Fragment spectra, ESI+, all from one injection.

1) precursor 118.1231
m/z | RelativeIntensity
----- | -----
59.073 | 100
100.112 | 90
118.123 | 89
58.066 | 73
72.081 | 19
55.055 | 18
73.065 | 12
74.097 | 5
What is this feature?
Neutral losses: H2O to 100.112, C2H7N to 73.065, C2H6O to 72.081. Likely N,N-Diethylethanolamine, CCN(CC)CCO (C6H15NO, [M+H]+). Class: Organonitrogen compounds. (p = 0.85). Retention time: 9.3 min.
Candidates for C6H15NO [M+H]+, with the chance of each: N,N-Diethylethanolamine, CCN(CC)CCO (85%); not listed (15%)

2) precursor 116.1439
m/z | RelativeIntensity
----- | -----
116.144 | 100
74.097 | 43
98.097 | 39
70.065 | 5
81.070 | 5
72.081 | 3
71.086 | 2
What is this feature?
Neutral losses: C3H6 to 74.097. C7H18N+; most likely C7H17N as [M+H]+. No structure assigned. Retention time: 9.2 min.

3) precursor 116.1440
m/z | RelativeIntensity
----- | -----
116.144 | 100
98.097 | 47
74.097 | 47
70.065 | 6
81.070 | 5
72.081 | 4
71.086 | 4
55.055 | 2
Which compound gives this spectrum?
Neutral losses: C3H6 to 74.097. C7H18N+; most likely C7H17N as [M+H]+. No structure assigned. Retention time: 9.3 min.

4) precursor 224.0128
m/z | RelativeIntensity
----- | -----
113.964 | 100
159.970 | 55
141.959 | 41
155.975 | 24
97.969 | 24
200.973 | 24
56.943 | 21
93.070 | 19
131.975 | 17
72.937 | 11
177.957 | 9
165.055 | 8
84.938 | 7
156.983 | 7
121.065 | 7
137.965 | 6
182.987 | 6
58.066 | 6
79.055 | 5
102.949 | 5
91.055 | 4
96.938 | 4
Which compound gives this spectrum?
Likely inorganic or metal-containing ion. (p = 0.80). Retention time: 9.1 min.

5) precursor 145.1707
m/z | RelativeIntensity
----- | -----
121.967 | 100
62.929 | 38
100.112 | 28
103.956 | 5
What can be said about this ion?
Neutral losses: C2H7N to 100.112. C8H21N2+; most likely C8H20N2 as [M+H]+. No structure assigned. Much of the strong signal is not assigned to this ion. Retention time: 9.2 min.

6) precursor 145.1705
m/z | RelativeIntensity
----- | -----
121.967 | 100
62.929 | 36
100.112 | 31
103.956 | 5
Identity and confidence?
Neutral losses: C2H7N to 100.112. C8H21N2+; most likely C8H20N2 as [M+H]+. No structure assigned. Much of the strong signal is not assigned to this ion. Retention time: 9.1 min.

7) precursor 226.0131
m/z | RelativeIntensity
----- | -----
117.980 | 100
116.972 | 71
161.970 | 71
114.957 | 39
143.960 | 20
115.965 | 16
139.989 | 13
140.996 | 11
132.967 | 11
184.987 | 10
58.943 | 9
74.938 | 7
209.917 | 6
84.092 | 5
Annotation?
Likely inorganic or metal-containing ion. (p = 0.80). Retention time: 9.1 min.

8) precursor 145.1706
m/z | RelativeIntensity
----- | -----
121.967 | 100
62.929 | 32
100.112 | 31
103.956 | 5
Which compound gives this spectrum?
Neutral losses: C2H7N to 100.112. C8H21N2+; most likely C8H20N2 as [M+H]+. No structure assigned. Much of the strong signal is not assigned to this ion. Retention time: 9.0 min.

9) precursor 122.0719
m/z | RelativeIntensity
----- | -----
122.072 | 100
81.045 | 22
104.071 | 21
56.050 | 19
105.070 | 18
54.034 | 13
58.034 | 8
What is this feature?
Best ion formula, uncertain: C6H8N3+. (p = 0.74). Retention time: 9.3 min.

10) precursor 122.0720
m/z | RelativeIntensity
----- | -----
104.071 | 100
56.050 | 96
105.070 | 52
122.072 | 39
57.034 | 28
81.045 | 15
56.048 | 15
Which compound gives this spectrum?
Composition C6H8N3+; not identified further. This scan alone may not settle the call. Retention time: 9.1 min.

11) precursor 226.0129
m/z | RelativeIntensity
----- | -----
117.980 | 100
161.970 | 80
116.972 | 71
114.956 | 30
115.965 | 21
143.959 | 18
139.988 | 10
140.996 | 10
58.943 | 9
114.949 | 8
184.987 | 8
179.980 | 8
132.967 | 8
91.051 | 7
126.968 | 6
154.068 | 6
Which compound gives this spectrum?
Likely inorganic or metal-containing ion. (p = 0.80). Retention time: 9.3 min.

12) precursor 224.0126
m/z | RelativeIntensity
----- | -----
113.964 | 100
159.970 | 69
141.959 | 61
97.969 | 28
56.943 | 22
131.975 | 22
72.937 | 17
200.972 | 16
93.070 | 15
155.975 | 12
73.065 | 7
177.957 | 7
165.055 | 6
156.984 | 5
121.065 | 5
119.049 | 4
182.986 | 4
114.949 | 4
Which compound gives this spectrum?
Likely inorganic or metal-containing ion. (p = 0.80). Retention time: 9.4 min.

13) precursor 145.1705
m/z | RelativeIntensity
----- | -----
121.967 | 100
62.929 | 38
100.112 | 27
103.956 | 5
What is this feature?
Neutral losses: C2H7N to 100.112. C8H21N2+; most likely C8H20N2 as [M+H]+. No structure assigned. Much of the strong signal is not assigned to this ion. Retention time: 9.3 min.

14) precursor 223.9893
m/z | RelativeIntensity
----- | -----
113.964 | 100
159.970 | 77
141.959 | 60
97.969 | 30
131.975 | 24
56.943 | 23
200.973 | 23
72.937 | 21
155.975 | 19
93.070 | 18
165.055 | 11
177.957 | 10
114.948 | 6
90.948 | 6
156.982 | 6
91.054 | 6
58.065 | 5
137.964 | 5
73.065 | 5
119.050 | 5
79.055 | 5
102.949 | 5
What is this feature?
Likely inorganic or metal-containing ion. (p = 0.80). Retention time: 9.1 min.

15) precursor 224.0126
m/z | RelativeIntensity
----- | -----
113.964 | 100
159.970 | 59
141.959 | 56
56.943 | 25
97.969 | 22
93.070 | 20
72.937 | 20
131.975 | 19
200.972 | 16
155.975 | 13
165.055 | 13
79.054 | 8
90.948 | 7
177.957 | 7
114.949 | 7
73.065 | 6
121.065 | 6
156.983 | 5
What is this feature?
Likely inorganic or metal-containing ion. (p = 0.80). Retention time: 9.2 min.

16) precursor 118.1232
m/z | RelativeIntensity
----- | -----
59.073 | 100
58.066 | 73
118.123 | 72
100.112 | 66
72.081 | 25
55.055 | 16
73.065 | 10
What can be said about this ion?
Neutral losses: H2O to 100.112, C2H7N to 73.065, C2H6O to 72.081. Likely N,N-Diethylethanolamine, CCN(CC)CCO (C6H15NO, [M+H]+). Class: Organonitrogen compounds. (p = 0.85). Retention time: 9.2 min.
Candidates for C6H15NO [M+H]+, with the chance of each: N,N-Diethylethanolamine, CCN(CC)CCO (85%); not listed (15%)

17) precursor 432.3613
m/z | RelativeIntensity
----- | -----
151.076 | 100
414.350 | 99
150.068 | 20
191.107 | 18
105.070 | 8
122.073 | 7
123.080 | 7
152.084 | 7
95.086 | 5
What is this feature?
Neutral losses: H2O to 414.350. By mass alone: 105.070 C8H9+, 95.086 C7H11+. Candidate ion formulas, none certain: C26H46N3O2+ (100% of fragment height). If right, neutral C26H45N3O2, [M+H]+. Retention time: 9.1 min.

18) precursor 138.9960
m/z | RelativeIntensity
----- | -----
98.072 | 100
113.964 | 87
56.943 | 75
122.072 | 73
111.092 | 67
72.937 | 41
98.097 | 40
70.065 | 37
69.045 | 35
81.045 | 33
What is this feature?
Probably not a sample metabolite as such: iron adduct ion, FeC4H7N2+. This scan alone may not settle the call. (p = 0.89). Retention time: 9.2 min.

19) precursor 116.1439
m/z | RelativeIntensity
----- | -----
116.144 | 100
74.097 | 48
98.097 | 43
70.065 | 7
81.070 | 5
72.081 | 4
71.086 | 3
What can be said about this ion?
Neutral losses: C3H6 to 74.097. C7H18N+; most likely C7H17N as [M+H]+. No structure assigned. Retention time: 9.3 min.

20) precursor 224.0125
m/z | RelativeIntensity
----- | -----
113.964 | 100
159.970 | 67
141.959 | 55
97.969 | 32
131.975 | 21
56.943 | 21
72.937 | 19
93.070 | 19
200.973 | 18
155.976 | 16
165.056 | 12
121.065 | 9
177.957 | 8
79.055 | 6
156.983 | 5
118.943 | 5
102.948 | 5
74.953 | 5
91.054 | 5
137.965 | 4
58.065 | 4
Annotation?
Likely inorganic or metal-containing ion. (p = 0.80). Retention time: 9.0 min.

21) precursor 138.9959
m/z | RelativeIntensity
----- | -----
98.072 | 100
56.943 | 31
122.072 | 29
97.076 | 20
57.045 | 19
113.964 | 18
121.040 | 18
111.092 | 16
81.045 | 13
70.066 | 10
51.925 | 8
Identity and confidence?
Probably not a sample metabolite as such: iron adduct ion, FeC4H7N2+. This scan alone may not settle the call. (p = 0.89). Retention time: 9.3 min.

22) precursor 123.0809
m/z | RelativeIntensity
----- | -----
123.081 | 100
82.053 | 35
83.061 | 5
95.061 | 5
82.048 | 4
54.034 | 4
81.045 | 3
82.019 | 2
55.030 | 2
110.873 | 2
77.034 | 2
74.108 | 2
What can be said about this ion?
Composition C8H11O+; not identified further. This scan alone may not settle the call. Retention time: 9.3 min.

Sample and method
Source: Mus musculus
Acquired on: Q Exactive
Study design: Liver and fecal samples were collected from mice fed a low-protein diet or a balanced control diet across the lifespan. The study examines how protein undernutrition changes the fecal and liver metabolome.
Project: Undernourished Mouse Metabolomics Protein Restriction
